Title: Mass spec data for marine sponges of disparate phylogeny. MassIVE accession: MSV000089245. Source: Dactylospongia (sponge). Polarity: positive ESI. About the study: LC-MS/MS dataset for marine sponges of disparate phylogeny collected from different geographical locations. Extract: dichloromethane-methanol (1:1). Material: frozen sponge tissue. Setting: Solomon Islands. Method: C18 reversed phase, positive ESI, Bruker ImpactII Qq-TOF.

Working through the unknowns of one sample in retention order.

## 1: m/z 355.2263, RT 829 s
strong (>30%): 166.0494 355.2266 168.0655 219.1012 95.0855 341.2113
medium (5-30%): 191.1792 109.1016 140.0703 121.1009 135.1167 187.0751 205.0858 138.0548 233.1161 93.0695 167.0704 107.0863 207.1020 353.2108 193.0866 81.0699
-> Ion formula probably C23H31O3+. This ion alone may not settle the call.
Peak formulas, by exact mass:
81.0699 C6H9+
93.0695 C7H9+
95.0855 C7H11+
107.0863 C8H11+
109.1016 C8H13+
167.0704 C9H11O3+
187.0751 C12H11O2+
193.0866 C11H13O3+
205.0858 C12H13O3+
207.1020 C12H15O3+
219.1012 C13H15O3+
233.1161 C14H17O3+
341.2113 C22H29O3+ loss of CH2
355.2266 C23H31O3+ precursor

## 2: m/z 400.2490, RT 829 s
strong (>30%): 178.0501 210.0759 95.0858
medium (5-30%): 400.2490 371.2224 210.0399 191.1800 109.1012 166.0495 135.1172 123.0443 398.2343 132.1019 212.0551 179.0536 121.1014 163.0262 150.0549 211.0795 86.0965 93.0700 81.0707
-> Fragments with one fitting formula: 109.1012 C8H13+, 95.0858 C7H11+, 93.0700 C7H9+, 86.0965 C5H12N+, 81.0707 C6H9+.

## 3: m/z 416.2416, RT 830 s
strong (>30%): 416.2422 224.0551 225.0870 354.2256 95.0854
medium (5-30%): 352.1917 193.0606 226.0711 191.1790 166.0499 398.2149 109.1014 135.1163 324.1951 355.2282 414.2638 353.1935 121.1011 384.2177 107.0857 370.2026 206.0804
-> Mass differences fit CH4O to 384.2177. Fragments with one fitting formula: 109.1014 C8H13+, 107.0857 C8H11+, 95.0854 C7H11+.

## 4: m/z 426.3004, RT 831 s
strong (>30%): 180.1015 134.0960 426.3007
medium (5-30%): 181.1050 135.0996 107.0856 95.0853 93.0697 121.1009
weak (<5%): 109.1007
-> C27H40NO3+; most likely C27H39NO3 as [M+H]+. No structure assigned.
Peak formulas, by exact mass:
93.0697 C7H9+
95.0853 C7H11+
107.0856 C8H11+
109.1007 C8H13+
134.0960 C9H12N+
180.1015 C10H14NO2+
426.3007 C27H40NO3+ precursor
Possible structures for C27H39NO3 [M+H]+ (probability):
Spongidepsin, C#CCCCC1CC(C)CCC(C)CC(C)C(=O)N(C)C(Cc2ccccc2)C(=O)O1 0.44
other 0.56

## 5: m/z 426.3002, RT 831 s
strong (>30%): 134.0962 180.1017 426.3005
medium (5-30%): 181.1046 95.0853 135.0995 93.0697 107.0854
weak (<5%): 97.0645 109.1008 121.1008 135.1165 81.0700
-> C27H40NO3+; most likely C27H39NO3 as [M+H]+. No structure assigned.
Peak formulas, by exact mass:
81.0700 C6H9+
93.0697 C7H9+
95.0853 C7H11+
97.0645 C6H9O+
107.0854 C8H11+
109.1008 C8H13+
134.0962 C9H12N+
180.1017 C10H14NO2+
426.3005 C27H40NO3+ precursor
Possible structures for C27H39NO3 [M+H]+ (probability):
Spongidepsin, C#CCCCC1CC(C)CCC(C)CC(C)C(=O)N(C)C(Cc2ccccc2)C(=O)O1 0.44
other 0.56

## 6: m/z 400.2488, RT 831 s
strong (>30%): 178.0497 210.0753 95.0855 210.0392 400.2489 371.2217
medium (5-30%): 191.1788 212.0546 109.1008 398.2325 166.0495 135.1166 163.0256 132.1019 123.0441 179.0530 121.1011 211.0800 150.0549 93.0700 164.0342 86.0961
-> Fragments with one fitting formula: 109.1008 C8H13+, 95.0855 C7H11+, 93.0700 C7H9+, 86.0961 C5H12N+.

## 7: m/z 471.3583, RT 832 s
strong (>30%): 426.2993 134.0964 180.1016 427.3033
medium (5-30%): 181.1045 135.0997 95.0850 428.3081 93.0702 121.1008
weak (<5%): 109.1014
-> Ion formula probably C29H47N2O3+.
Peak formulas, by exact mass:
93.0702 C7H9+
95.0850 C7H11+
109.1014 C8H13+
134.0964 C9H12N+
180.1016 C10H14NO2+
426.2993 C27H40NO3+ loss of C2H7N

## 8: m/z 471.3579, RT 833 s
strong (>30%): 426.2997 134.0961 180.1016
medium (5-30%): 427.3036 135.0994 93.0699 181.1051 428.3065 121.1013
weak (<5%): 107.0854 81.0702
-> Ion formula probably C29H47N2O3+.
Peak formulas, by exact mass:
81.0702 C6H9+
93.0699 C7H9+
107.0854 C8H11+
134.0961 C9H12N+
180.1016 C10H14NO2+
426.2997 C27H40NO3+ loss of C2H7N
